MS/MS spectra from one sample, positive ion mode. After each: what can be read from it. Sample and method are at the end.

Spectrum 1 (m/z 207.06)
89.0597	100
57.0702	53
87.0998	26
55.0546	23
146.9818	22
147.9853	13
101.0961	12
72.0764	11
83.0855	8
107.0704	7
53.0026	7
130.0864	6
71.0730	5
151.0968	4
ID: Small ions: 107.0704 C4H11O3+, 55.0546 C4H7+. Formula: undetermined. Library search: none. RT 1330 s.

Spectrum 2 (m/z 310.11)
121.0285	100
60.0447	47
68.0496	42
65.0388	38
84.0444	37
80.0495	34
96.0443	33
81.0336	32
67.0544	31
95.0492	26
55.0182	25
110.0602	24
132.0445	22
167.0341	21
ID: Small ions: 110.0602 C6H8NO+, 96.0443 C5H6NO+, 95.0492 C6H7O+, 84.0444 C4H6NO+, 81.0336 C5H5O+, 80.0495 C5H6N+, 68.0496 C4H6N+, 67.0544 C5H7+, 65.0388 C5H5+, 60.0447 C2H6NO+, 55.0182 C3H3O+. Formula: undetermined. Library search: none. RT 1331 s.

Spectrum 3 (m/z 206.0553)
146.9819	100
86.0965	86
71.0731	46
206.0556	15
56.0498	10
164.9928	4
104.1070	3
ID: Small ions: 56.0498 C3H6N+. Formula: undetermined. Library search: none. RT 1332 s.

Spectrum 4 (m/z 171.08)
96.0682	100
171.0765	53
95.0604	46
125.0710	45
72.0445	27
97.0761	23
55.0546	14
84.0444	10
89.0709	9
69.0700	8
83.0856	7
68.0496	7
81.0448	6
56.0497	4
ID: Small ions: 83.0856 C6H11+, 69.0700 C5H9+, 55.0546 C4H7+. Formula: undetermined. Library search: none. RT 1334 s.

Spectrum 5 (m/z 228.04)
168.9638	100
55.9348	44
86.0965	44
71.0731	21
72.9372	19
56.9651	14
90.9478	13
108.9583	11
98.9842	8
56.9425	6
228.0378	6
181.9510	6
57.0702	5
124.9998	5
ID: Reads as inorganic or metal-containing ion. RT 1339 s.

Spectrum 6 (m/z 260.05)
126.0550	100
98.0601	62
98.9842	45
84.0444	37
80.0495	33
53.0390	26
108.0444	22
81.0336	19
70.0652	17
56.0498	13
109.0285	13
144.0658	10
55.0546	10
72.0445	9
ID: Small ions: 108.0444 C6H6NO+, 81.0336 C5H5O+, 80.0495 C5H6N+, 72.0445 C3H6NO+, 56.0498 C3H6N+, 55.0546 C4H7+, 53.0390 C4H5+. Formula: undetermined. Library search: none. RT 1345 s.

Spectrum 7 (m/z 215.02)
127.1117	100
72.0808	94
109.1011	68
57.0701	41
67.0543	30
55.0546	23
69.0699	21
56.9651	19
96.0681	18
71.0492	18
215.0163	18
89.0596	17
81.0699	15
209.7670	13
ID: Small ions: 89.0596 C4H9O2+, 71.0492 C4H7O+, 67.0543 C5H7+, 55.0546 C4H7+. Formula: undetermined. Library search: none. RT 1350 s.

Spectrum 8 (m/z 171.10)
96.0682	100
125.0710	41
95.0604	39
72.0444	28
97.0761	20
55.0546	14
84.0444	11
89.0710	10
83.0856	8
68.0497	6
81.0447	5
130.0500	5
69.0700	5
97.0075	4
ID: Small ions: 125.0710 C6H9N2O+, 97.0761 C5H9N2+, 95.0604 C5H7N2+, 83.0856 C6H11+, 55.0546 C4H7+. Formula: undetermined. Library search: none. RT 1357 s.

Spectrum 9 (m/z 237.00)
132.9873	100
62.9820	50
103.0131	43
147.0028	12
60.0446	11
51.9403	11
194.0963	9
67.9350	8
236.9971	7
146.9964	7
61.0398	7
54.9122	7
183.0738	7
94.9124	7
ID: Reads as inorganic or metal-containing ion. RT 1359 s.

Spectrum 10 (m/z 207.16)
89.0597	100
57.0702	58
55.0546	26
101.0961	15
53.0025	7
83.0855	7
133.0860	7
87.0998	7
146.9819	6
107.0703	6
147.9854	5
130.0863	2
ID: Small ions: 133.0860 C6H13O3+, 107.0703 C4H11O3+, 101.0961 C6H13O+, 89.0597 C4H9O2+, 57.0702 C4H9+. Formula: undetermined. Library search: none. RT 1360 s.

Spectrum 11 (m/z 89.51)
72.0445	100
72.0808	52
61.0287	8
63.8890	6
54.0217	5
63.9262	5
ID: Formula: undetermined. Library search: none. RT 1361 s.

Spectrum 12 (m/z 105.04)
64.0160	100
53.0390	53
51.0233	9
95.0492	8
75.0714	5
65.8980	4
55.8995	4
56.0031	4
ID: Formula: undetermined. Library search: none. RT 1367 s.

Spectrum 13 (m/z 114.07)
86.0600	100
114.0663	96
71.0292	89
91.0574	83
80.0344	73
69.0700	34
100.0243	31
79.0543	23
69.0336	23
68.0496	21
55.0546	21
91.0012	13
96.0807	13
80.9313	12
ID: Formula: undetermined. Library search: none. RT 1369 s.

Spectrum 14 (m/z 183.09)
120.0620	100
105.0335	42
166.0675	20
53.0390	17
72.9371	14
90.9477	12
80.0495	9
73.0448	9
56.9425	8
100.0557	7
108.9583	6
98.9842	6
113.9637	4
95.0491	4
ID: Small ions: 80.0495 C5H6N+, 53.0390 C4H5+. Formula: undetermined. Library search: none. RT 1373 s.

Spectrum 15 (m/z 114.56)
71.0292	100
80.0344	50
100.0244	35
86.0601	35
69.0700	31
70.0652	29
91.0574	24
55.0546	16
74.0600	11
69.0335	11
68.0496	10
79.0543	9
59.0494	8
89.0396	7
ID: Formula: undetermined. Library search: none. RT 1374 s.

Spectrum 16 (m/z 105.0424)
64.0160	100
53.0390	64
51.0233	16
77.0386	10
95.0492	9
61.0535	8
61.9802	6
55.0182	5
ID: Small ions: 53.0390 C4H5+, 51.0233 C4H3+. Formula: undetermined. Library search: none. RT 1378 s.

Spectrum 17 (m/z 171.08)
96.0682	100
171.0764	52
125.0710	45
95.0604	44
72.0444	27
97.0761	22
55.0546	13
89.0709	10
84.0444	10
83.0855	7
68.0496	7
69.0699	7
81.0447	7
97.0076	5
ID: Small ions: 83.0855 C6H11+, 69.0699 C5H9+, 55.0546 C4H7+. Formula: undetermined. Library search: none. RT 1379 s.

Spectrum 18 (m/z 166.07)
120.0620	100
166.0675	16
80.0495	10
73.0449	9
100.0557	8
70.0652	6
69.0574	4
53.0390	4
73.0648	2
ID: Small ions: 80.0495 C5H6N+. Formula: undetermined. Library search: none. RT 1381 s.

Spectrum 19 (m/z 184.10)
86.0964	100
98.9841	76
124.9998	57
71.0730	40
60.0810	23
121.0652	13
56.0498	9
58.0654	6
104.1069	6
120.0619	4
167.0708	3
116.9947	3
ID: Small ions: 104.1069 C5H14NO+, 60.0810 C3H10N+. Formula: undetermined. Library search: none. RT 1383 s.

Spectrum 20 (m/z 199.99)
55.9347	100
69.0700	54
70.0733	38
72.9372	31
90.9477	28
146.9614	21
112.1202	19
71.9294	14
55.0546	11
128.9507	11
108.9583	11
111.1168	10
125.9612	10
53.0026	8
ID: Reads as inorganic or metal-containing ion. RT 1383 s.

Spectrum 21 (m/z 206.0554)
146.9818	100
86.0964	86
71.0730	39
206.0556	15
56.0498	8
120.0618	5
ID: Small ions: 56.0498 C3H6N+. Formula: undetermined. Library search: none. RT 1385 s.

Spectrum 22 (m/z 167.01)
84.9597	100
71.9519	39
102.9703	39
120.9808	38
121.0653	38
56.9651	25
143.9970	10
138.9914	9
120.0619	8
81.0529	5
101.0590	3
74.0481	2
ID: Reads as inorganic or metal-containing ion. RT 1386 s.

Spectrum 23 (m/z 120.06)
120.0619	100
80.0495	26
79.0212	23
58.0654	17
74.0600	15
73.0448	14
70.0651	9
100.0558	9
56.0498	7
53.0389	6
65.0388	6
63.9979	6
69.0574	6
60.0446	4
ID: Small ions: 58.0654 C3H8N+, 56.0498 C3H6N+. Formula: undetermined. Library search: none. RT 1388 s.

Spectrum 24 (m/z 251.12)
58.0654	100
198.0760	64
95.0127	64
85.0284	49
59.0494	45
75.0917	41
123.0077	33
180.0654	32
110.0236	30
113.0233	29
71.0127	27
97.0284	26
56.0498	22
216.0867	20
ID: Small ions: 75.0917 C3H11N2+, 59.0494 C3H7O+, 58.0654 C3H8N+, 56.0498 C3H6N+. Formula: undetermined. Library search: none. RT 1389 s.

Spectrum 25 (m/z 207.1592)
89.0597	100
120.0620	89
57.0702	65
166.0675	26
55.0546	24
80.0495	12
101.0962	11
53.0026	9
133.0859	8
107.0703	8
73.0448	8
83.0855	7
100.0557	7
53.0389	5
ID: Small ions: 133.0859 C6H13O3+, 107.0703 C4H11O3+, 101.0962 C6H13O+, 89.0597 C4H9O2+, 80.0495 C5H6N+, 57.0702 C4H9+. Formula: undetermined. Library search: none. RT 1392 s.

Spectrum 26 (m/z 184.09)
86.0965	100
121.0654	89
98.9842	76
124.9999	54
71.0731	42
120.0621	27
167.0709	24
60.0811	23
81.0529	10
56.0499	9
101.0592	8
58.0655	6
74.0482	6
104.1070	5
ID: Small ions: 58.0655 C3H8N+, 56.0499 C3H6N+. Formula: undetermined. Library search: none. RT 1393 s.

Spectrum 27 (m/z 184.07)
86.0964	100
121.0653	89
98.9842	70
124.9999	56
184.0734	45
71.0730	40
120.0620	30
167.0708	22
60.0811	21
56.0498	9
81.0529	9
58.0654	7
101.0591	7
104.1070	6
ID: Small ions: 60.0811 C3H10N+, 58.0654 C3H8N+, 56.0498 C3H6N+. Formula: undetermined. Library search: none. RT 1394 s.

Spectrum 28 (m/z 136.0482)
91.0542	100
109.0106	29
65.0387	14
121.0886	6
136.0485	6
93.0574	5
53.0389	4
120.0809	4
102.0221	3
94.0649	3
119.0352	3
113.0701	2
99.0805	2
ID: Formula: undetermined. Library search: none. RT 1395 s.

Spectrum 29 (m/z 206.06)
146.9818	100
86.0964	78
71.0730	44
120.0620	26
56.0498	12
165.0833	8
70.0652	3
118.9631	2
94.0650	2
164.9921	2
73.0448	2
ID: Small ions: 86.0964 C5H12N+, 56.0498 C3H6N+. Formula: undetermined. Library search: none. RT 1396 s.

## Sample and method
Acquired on: Q Exactive
Sample metadata: method: MS/MS fragmentation, positive mode; run type: standard; material: metabolite standard mixture 2 (amino acids, organic acids, sugars, lactones, carnitine, choline)
Title: Glasgow Polyomics Metabolite Standards (mainly amino acid, sugar, nucleotide, and TCA cycle metabolism) measured with pHILIC and HILIC gradients
Keywords: Metabolite Standards, Reference Compounds, Amino acids, Sugars, TCA cycle intermediates, pHILIC
